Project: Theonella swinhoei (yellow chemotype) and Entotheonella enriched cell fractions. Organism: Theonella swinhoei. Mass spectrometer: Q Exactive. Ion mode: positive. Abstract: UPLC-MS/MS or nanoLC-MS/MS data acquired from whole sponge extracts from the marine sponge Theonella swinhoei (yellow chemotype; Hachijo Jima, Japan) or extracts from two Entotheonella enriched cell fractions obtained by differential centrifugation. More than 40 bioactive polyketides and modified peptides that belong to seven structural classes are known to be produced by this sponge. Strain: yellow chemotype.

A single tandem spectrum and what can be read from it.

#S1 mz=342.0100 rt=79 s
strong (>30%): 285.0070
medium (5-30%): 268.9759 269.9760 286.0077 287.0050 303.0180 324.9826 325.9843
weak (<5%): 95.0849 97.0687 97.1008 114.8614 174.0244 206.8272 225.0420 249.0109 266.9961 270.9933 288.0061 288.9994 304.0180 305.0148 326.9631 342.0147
Reads as siloxane background ion. Confidence 0.95.
